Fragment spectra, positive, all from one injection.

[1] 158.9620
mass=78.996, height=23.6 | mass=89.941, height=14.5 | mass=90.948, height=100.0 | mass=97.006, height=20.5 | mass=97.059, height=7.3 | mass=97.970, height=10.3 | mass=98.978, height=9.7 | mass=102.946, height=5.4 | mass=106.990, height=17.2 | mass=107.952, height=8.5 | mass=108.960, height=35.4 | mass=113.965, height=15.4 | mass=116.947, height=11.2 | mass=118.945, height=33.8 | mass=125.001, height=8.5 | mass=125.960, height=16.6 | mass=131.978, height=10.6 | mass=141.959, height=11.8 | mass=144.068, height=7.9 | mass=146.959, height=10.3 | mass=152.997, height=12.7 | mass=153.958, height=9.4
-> Reads as inorganic or metal-containing ion. Elutes at 78 s.

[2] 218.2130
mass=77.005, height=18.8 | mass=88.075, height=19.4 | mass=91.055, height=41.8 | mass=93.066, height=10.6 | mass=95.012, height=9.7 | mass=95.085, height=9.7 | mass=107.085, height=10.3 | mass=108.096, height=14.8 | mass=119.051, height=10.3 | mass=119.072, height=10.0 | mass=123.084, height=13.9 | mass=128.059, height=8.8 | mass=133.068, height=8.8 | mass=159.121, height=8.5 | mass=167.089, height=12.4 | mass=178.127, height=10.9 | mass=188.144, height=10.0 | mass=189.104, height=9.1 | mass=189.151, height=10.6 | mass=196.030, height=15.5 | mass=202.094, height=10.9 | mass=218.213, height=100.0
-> No formula scored well. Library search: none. Elutes at 144 s.

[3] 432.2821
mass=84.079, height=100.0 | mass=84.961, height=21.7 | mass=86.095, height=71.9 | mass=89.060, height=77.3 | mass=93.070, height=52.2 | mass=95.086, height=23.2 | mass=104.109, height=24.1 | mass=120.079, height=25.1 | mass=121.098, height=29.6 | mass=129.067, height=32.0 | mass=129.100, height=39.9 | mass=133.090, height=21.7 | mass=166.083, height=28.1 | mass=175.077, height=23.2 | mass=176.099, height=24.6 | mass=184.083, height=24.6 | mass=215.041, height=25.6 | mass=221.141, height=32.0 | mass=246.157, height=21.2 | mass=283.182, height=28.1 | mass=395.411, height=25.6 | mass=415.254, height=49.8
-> Neutral losses: NH3 to 415.254. By mass alone: 95.086 C7H11+, 93.070 C7H9+, 89.060 C4H9O2+, 86.095 C5H12N+. No formula scored well. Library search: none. Elutes at 138 s.

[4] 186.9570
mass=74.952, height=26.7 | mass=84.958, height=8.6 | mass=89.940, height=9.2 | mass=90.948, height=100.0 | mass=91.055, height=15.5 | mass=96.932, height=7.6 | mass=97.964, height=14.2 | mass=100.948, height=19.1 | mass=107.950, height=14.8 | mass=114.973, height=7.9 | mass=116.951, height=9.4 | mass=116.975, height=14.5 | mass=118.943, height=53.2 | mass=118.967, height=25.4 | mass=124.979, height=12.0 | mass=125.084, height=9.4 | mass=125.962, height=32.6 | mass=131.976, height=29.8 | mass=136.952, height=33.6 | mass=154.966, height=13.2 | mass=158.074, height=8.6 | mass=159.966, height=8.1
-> Reads as inorganic or metal-containing ion. A better scan would help confirm this. Elutes at 98 s.

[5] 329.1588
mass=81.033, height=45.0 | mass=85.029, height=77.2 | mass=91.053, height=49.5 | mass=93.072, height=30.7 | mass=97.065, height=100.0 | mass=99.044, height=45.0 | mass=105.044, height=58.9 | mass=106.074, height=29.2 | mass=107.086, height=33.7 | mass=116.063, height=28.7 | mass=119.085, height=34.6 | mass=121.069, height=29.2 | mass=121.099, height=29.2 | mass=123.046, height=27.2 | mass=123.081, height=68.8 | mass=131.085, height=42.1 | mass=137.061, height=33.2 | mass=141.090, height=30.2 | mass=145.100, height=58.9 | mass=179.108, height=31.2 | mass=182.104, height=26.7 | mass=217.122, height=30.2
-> Best ion formula, uncertain: C16H25O7+. Elutes at 145 s.

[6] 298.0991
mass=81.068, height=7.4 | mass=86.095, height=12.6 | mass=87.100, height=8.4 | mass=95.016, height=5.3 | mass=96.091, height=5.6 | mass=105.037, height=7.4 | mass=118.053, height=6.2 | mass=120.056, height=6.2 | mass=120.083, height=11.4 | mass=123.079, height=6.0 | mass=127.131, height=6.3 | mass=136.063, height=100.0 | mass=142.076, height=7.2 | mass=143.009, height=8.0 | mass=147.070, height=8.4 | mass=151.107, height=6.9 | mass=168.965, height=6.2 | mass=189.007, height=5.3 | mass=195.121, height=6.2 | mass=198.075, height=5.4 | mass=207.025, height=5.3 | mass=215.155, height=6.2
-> Tentatively 5'-methylthioadenosine, CSCC1OC(n2cnc3c(N)ncnc32)C(O)C1O or a related isomer (C11H15N5O3S, [M+H]+). A better scan would help confirm this. Elutes at 137 s.
Ranked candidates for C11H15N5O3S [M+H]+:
- 5'-methylthioadenosine, CSCC1OC(n2cnc3c(N)ncnc32)C(O)C1O: 0.37
- CC1(n2cnc3c(N)ncnc32)OC(CO)C(O)C1S: 0.03
- not listed: 0.60

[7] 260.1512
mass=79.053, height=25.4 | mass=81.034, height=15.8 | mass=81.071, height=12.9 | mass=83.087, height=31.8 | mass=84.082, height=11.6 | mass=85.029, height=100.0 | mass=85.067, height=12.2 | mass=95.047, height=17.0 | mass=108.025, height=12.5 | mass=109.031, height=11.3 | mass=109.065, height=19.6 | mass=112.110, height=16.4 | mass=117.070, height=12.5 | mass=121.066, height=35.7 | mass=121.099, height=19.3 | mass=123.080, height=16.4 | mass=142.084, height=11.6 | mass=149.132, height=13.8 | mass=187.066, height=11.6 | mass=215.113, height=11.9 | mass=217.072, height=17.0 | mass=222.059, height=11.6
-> By mass alone: 149.132 C11H17+, 85.029 C4H5O2+, 84.082 C5H10N+, 83.087 C6H11+, 81.071 C6H9+. No formula scored well. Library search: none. Elutes at 141 s.

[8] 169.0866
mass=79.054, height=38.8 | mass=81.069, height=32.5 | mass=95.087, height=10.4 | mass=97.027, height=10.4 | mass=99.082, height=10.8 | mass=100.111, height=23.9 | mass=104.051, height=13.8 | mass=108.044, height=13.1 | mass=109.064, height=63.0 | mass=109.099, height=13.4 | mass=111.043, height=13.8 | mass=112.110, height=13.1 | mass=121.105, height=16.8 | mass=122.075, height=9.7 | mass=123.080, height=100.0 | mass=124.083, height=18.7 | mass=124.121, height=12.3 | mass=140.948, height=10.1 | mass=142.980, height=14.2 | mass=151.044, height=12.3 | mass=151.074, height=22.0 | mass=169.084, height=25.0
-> Neutral losses: C2H2O3 to 95.087. Likely formula C9H12O3 ([M+H]+, ion C9H13O3+). Elutes at 140 s.

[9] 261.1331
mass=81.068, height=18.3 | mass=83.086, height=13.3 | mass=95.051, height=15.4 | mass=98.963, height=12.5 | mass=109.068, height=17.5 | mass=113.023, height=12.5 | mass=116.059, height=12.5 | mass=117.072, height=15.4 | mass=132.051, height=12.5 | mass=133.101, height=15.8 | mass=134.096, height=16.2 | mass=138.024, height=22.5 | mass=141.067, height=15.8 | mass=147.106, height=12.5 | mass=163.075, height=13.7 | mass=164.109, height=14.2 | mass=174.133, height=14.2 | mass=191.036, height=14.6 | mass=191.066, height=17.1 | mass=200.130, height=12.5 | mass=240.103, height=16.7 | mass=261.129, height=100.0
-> By mass alone: 134.096 C9H12N+, 95.051 C6H7O+, 83.086 C6H11+. No formula scored well. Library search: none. Elutes at 136 s.

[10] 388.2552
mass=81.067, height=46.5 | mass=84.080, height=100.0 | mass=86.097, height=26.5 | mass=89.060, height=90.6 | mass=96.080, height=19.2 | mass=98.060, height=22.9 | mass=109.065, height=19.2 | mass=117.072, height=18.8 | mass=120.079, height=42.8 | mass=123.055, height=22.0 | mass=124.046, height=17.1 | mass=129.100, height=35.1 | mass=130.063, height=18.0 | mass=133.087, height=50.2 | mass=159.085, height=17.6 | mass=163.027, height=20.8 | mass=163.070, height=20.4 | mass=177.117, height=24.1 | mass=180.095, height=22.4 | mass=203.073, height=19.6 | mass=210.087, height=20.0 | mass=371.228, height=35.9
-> Neutral losses: NH3 to 371.228. By mass alone: 89.060 C4H9O2+, 86.097 C5H12N+, 84.080 C5H10N+. No formula scored well. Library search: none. Elutes at 138 s.

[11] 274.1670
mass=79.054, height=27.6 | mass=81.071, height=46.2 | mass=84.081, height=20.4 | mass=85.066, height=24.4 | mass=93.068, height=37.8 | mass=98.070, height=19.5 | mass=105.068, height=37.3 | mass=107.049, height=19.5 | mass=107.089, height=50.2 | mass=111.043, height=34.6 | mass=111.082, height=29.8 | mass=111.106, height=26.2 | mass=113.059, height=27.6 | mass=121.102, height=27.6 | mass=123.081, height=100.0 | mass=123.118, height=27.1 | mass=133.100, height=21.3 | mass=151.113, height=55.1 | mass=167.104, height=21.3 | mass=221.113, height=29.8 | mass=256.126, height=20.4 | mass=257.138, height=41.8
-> By mass alone: 123.118 C9H15+, 121.102 C9H13+, 111.082 C7H11O+, 81.071 C6H9+, 79.054 C6H7+. No formula scored well. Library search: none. Elutes at 145 s.

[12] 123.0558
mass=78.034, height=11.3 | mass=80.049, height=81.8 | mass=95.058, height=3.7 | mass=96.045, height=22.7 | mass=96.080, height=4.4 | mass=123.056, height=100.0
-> Neutral losses: HCN to 96.045, HNCO to 80.049, CH3NO to 78.034. [M+H]+ of C6H6N2O, probably Nicotinamide, NC(=O)c1cccnc1. Class: Pyridines and derivatives. Elutes at 91 s.
Ranked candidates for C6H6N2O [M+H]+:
- Nicotinamide, NC(=O)c1cccnc1: 0.89
- not listed: 0.11

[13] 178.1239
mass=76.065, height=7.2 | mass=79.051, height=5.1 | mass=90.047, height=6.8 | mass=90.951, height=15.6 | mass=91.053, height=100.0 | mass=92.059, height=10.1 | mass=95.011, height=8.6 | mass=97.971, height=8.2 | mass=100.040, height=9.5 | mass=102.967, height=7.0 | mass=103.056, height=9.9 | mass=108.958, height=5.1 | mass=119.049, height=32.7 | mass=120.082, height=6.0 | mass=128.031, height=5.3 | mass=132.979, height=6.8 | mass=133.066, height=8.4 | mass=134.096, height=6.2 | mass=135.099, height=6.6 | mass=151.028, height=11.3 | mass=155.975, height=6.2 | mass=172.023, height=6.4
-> The ion is C11H16NO+. A better scan would help confirm this. Elutes at 136 s.
Ranked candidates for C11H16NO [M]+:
- (2-formylphenyl)methyl-trimethylazanium, C[N+](C)(C)Cc1ccccc1C=O: 0.31
- (4-formylphenyl)methyl-trimethylazanium, C[N+](C)(C)Cc1ccc(C=O)cc1: 0.20
- trimethyl-(2-oxo-1-phenylethyl)azanium, C[N+](C)(C)C(C=O)c1ccccc1: 0.04
- trimethyl(phenacyl)azanium, C[N+](C)(C)CC(=O)c1ccccc1: 0.04
- not listed: 0.41

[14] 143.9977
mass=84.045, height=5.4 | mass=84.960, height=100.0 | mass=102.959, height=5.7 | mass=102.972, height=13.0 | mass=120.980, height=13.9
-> Likely calcium adduct ion: CaC4H5N2Na+. Elutes at 115 s.

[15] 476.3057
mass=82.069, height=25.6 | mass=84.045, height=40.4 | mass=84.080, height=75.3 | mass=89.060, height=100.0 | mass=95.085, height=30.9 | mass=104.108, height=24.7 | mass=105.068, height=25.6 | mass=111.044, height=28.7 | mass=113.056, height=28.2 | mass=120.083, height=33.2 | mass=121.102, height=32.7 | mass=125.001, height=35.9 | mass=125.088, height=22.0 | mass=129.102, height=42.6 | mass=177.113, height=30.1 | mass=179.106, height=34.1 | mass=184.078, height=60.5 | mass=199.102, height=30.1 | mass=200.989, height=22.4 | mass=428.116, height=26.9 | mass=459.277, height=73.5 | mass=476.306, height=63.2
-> Neutral losses: NH3 to 459.277. Best ion formula, uncertain: C20H46NO11+. Elutes at 139 s.

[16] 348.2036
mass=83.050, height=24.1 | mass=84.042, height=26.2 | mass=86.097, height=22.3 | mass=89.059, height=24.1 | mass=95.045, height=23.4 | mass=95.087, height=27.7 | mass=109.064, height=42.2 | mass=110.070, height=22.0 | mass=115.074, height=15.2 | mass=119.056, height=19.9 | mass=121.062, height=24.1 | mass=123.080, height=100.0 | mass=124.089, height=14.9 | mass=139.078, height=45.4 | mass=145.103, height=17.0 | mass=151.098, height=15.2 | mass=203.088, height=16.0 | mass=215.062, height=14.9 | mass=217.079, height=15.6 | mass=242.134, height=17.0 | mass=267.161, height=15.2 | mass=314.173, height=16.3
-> By mass alone: 89.059 C4H9O2+, 86.097 C5H12N+. No formula scored well. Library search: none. Elutes at 141 s.

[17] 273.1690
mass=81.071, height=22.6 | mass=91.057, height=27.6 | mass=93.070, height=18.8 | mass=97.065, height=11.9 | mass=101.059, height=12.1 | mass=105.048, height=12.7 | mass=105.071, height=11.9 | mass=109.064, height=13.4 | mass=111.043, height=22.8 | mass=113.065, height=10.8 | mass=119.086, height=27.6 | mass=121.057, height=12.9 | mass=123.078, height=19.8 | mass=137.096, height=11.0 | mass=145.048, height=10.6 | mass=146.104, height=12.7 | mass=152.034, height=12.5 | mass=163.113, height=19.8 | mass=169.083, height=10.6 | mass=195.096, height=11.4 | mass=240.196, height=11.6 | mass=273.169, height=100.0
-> By mass alone: 119.086 C9H11+, 105.071 C8H9+, 93.070 C7H9+. No formula scored well. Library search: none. Elutes at 142 s.

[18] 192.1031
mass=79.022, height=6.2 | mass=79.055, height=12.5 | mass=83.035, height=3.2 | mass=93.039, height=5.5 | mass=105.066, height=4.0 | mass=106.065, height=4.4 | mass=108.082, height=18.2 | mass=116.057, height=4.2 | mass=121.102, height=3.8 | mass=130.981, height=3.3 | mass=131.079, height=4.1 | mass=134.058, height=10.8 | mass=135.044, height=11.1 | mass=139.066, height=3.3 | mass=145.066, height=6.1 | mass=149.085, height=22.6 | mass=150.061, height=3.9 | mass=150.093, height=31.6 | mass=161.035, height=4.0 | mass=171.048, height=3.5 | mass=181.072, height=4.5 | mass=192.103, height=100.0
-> Neutral losses: C2H2O to 150.093. Best ion formula, uncertain: C11H14NO2+. Elutes at 143 s.

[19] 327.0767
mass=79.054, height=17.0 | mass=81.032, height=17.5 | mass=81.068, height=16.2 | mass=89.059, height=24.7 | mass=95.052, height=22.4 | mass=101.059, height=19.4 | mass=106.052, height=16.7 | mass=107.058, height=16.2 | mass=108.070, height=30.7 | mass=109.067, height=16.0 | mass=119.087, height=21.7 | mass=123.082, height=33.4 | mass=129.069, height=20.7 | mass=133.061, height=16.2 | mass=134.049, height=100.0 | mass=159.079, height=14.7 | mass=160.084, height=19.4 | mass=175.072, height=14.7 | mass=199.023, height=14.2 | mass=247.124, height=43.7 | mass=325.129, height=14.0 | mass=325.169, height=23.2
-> By mass alone: 123.082 C8H11O+, 89.059 C4H9O2+. No formula scored well. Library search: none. Elutes at 140 s.

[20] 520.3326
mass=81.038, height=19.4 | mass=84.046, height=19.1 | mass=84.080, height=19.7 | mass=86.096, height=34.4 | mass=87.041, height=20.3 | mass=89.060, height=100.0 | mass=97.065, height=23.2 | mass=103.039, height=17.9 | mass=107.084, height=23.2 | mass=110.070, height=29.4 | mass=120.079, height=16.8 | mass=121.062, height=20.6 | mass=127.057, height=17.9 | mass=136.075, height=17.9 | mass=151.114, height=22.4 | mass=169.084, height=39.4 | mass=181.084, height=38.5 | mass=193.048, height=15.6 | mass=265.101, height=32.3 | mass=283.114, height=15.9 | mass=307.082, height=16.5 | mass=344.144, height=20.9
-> Best ion formula, uncertain: C22H50NO12+. A better scan would help confirm this. Elutes at 140 s.

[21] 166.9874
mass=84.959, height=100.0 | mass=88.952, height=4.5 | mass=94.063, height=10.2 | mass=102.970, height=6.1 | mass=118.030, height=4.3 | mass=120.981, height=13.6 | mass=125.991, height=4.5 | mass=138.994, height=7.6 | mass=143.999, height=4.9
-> Reads as inorganic or metal-containing ion. Elutes at 106 s.

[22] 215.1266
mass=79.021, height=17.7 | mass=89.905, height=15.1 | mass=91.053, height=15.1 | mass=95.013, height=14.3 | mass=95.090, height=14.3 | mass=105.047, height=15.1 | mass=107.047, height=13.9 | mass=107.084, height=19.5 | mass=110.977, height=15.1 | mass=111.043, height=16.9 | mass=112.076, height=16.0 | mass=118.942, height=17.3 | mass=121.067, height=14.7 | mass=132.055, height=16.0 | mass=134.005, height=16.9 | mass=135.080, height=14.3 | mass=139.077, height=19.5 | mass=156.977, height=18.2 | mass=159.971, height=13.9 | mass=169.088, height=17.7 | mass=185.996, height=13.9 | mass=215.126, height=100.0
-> No formula scored well. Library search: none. Elutes at 140 s.

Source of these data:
Organism or sample type: Mus musculus
Acquired on: maXis
Preparation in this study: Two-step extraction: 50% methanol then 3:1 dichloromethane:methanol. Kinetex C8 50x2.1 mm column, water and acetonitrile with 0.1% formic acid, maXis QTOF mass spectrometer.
Material: heart tissue
Health: uninfected control
Data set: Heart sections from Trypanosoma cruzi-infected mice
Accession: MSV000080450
